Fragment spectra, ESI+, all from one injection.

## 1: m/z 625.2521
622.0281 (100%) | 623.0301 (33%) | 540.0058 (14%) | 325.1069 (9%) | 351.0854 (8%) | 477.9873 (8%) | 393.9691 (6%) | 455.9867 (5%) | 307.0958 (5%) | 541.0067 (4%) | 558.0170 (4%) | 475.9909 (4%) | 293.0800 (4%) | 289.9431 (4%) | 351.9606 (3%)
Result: The ion is C36H37N2O8+. Much of the strong signal is not assigned to this ion. Elutes at 4.3 min.

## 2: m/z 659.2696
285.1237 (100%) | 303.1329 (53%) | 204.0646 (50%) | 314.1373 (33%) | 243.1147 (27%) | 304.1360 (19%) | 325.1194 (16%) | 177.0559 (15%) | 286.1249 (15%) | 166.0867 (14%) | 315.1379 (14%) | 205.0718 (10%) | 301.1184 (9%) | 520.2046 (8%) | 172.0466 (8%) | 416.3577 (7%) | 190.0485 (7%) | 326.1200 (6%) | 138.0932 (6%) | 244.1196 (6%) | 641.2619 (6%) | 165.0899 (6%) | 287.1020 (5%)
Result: Ion C35H39N4O9+, likely [M+H]+ of C35H38N4O9; structure open. Likely class: Tetrapyrroles and derivatives. Confidence 0.88. Elutes at 3.9 min.
Peak assignments: 641.2619: C35H37N4O8+ (H2O lost) | 325.1194: C18H17N2O4+ | 301.1184: C16H17N2O4+ | 285.1237: C16H17N2O3+ | 243.1147: C14H15N2O2+ | 177.0559: C10H9O3+ | 172.0466: C3H10NO7+ | 166.0867: C9H12NO2+
Candidates for C35H38N4O9 [M+H]+, with the chance of each: COC(=O)C1C(=O)c2c([nH]c(Cc3[nH]c(C=O)c(C)c3CCO)c2C)C1c1[nH]c(C=C2NC(=O)C(C3CO3)=C2C)c(C)c1CCC(=O)O (in silico) 20% | something else 80%

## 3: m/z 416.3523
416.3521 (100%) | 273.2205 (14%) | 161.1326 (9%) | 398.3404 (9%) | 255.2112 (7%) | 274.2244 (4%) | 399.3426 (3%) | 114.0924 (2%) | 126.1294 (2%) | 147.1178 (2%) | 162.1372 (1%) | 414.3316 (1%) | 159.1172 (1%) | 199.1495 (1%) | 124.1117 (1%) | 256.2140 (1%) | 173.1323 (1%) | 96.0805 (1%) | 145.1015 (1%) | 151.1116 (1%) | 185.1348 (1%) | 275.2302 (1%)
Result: The ion is C27H46NO2+. A better scan would help confirm this. Elutes at 4.5 min.

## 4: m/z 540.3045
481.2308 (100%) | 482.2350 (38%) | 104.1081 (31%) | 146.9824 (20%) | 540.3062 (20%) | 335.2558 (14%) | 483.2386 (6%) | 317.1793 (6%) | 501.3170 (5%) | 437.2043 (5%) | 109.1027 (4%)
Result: Ion formula probably C26H48NNaO7P+. A better scan would help confirm this. Elutes at 5.3 min.

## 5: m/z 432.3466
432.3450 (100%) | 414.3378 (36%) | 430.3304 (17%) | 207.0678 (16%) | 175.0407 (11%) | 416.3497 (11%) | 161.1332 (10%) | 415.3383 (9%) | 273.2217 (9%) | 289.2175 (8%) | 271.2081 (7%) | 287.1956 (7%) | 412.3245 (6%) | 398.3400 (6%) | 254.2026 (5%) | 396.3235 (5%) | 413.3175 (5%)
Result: Mass differences fit H2O to 414.3378. Fragments with one fitting formula: 161.1332 C12H17+. Elutes at 3.7 min.

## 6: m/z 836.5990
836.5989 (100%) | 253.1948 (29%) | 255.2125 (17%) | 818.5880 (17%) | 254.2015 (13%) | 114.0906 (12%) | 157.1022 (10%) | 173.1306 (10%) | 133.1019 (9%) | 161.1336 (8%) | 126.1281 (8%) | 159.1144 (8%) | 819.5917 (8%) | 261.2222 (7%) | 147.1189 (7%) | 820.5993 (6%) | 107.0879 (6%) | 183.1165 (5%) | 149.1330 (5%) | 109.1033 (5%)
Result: Fragments with one fitting formula: 161.1336 C12H17+, 157.1022 C12H13+, 149.1330 C11H17+, 133.1019 C10H13+, 126.1281 C8H16N+. Elutes at 5.5 min.

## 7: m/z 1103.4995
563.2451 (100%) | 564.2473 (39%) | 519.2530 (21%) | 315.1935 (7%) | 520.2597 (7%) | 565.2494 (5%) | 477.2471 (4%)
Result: Ion formula probably C54H80NaO22+. Much of the strong signal is not assigned to this ion. Elutes at 3.8 min.

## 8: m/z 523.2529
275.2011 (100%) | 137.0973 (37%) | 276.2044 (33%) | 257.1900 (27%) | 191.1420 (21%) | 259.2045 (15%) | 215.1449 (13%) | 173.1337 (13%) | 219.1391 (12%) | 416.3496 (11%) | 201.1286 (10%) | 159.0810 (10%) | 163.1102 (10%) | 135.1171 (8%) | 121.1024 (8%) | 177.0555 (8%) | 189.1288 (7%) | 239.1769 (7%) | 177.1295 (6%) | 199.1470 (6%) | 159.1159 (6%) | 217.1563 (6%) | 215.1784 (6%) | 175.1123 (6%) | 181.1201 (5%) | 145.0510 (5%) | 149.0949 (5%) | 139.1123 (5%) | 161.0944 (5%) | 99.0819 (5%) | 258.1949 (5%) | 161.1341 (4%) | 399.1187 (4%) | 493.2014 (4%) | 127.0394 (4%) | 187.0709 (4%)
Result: Ion formula probably C27H39O10+. Confidence 0.65. Elutes at 3.8 min.
Peak assignments: 275.2011: C18H27O2+ | 257.1900: C18H25O+ | 219.1391: C14H19O2+ | 215.1449: C15H19O+ | 201.1286: C14H17O+ | 189.1288: C13H17O+ | 177.0555: C10H9O3+ | 175.1123: C12H15O+ | 173.1337: C13H17+ | 161.1341: C12H17+ | 159.0810: C11H11O+ | 145.0510: C6H9O4+ | 139.1123: C9H15O+ | 137.0973: C9H13O+ | 135.1171: C10H15+ | 127.0394: C6H7O3+ | 121.1024: C9H13+ | 99.0819: C6H11O+
Candidates for C27H38O10 [M+H]+, with the chance of each: CC(C=CC1=C(C)C(=O)CCC1(C)C)=CC=CC(C)OC1OC(COC(=O)CC(=O)O)C(O)C(O)C1O (in silico) 12% | something else 88%

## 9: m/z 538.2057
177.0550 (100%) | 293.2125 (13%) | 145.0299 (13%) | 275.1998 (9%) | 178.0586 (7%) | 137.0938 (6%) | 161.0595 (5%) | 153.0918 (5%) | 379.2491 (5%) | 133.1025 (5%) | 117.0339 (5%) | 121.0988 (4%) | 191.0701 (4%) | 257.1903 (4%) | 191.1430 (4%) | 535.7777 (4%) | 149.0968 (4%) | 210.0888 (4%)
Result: Ion formula probably C29H32NO9+. Confidence 0.60. Elutes at 3.9 min.
Peak assignments: 177.0550: C10H9O3+ | 161.0595: C10H9O2+ | 153.0918: C9H13O2+ | 145.0299: C9H5O2+ | 133.1025: C10H13+ | 117.0339: C8H5O+

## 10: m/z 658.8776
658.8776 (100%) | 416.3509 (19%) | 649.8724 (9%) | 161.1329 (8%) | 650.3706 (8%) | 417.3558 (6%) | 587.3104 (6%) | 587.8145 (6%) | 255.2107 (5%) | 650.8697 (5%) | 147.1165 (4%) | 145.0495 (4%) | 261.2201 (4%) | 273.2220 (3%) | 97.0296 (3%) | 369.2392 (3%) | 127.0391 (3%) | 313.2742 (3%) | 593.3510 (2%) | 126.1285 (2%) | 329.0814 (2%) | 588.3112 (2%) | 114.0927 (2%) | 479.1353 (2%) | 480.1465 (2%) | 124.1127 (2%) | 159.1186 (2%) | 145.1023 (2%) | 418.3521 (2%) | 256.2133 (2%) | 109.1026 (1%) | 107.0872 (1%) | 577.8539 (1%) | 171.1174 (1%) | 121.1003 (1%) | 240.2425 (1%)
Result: Fragments with one fitting formula: 171.1174 C13H15+, 161.1329 C12H17+, 145.1023 C11H13+, 126.1285 C8H16N+, 124.1127 C8H14N+, 114.0927 C6H12NO+, 109.1026 C8H13+, 97.0296 C5H5O2+. Elutes at 5.5 min.

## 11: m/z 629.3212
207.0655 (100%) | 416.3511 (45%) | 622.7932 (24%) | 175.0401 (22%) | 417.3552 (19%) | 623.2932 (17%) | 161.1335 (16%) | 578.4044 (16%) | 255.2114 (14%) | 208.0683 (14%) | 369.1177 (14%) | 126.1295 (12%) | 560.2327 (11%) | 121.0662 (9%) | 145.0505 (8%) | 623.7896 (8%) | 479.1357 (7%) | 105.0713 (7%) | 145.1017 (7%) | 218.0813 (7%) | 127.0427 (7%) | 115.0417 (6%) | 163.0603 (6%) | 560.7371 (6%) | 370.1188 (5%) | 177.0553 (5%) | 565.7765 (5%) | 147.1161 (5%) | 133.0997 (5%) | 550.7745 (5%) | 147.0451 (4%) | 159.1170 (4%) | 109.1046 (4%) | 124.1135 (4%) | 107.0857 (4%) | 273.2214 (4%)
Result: Fragments with one fitting formula: 161.1335 C12H17+, 145.1017 C11H13+, 121.0662 C8H9O+, 105.0713 C8H9+. Elutes at 3.7 min.

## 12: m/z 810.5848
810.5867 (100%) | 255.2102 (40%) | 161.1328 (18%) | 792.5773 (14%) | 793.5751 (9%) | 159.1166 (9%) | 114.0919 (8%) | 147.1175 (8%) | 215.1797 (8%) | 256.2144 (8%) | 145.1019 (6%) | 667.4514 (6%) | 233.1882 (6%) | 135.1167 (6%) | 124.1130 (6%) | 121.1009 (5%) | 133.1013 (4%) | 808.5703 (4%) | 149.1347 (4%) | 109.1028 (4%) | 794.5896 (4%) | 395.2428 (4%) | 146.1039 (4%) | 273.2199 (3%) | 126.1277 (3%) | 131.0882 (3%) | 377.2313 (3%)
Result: Mass differences fit H2O to 792.5773. Fragments with one fitting formula: 161.1328 C12H17+, 147.1175 C11H15+, 145.1019 C11H13+, 135.1167 C10H15+, 133.1013 C10H13+, 126.1277 C8H16N+, 124.1130 C8H14N+. Elutes at 5.2 min.

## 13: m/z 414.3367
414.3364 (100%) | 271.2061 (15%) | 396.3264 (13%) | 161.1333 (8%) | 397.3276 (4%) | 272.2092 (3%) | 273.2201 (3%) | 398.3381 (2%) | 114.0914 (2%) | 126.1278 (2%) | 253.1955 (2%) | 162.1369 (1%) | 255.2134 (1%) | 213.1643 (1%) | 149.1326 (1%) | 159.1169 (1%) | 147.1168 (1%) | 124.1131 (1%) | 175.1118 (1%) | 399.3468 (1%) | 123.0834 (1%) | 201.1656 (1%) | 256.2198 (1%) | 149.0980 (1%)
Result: [M+H]+ of C27H43NO2; best candidate, uncertain: Solasodine, CC1CCC2(NC1)OC1CC3C4CC=C5CC(O)CCC5(C)C4CCC3(C)C1C2C. Likely class: Steroids and steroid derivatives. Confidence 0.60. Elutes at 4.6 min.
Peak assignments: 414.3364: precursor | 396.3264: C27H42NO+ (H2O lost) | 271.2061: C19H27O+ (C8H17NO lost) | 255.2134: C19H27+ (C8H17NO2 lost) | 253.1955: C19H25+ (C8H19NO2 lost) | 213.1643: C16H21+ | 201.1656: C15H21+ | 175.1118: C12H15O+ | 161.1333: C12H17+ | 159.1169: C12H15+ | 149.1326: C11H17+ | 147.1168: C11H15+ | 126.1278: C8H16N+ | 124.1131: C8H14N+ | 114.0914: C6H12NO+
Candidates for C27H43NO2 [M+H]+, with the chance of each: Solasodine, CC1CCC2(NC1)OC1CC3C4CC=C5CC(O)CCC5(C)C4CCC3(C)C1C2C 60% | CC1CCC2(NC1)OC1CC3C4CCC5CCC=C(O)C5(C)C4CCC3(C)C1C2C 6% | something else 34%

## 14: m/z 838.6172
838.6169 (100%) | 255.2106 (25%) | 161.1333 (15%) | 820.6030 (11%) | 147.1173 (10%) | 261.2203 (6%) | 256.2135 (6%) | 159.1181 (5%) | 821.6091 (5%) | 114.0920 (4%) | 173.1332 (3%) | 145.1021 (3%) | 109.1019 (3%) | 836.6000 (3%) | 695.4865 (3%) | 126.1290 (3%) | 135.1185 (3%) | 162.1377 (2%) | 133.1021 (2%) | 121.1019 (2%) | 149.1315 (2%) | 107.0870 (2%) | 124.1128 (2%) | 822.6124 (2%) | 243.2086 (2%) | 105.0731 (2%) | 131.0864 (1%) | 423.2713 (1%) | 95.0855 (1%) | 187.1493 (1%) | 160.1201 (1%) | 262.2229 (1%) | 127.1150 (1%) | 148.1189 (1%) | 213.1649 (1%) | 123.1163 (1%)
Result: Ion formula probably C51H84NO8+. Confidence 0.53. Elutes at 5.5 min.
Peak assignments: 838.6169: precursor | 695.4865: C43H67O7+ (C8H17NO lost) | 423.2713: C31H35O+ | 255.2106: C19H27+ | 213.1649: C16H21+ | 187.1493: C14H19+ | 173.1332: C13H17+ | 161.1333: C12H17+ | 159.1181: C12H15+ | 147.1173: C11H15+ | 145.1021: C11H13+ | 133.1021: C10H13+ | 131.0864: C10H11+ | 126.1290: C8H16N+ | 124.1128: C8H14N+ | 123.1163: C9H15+ | 121.1019: C9H13+ | 114.0920: C6H12NO+ | 109.1019: C8H13+ | 107.0870: C8H11+ | 95.0855: C7H11+
Candidates for C51H83NO8 [M+H]+, with the chance of each: CCC=CCC=CCC=CCCCCCCCC(=O)OCC1OC(OC2CCC3(C)C(CCC4C3CCC3(C)C4CC4OC5(CCC(C)CN5)C(C)C43)C2)C(O)C(O)C1O (in silico) 12% | something else 88%

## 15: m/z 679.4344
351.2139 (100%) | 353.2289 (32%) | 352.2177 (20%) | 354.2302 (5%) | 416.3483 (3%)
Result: Ion formula probably C36H64NaO10+. Confidence 0.60. Elutes at 4.1 min.

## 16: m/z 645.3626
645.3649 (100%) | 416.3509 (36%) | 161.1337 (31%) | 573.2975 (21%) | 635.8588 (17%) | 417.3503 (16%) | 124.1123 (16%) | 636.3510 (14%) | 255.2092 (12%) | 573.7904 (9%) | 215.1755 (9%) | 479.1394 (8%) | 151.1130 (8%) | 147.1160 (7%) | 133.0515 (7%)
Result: Fragments with one fitting formula: 161.1337 C12H17+, 151.1130 C10H15O+, 124.1123 C8H14N+. Elutes at 5.2 min.

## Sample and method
Organism or sample type: Solanum lycopersicum
Acquired on: maXis
Sample metadata: method: maXis QTOF, C18, positive mode; material: petiole
Dataset: 3D Nightshade MaXis
Tags: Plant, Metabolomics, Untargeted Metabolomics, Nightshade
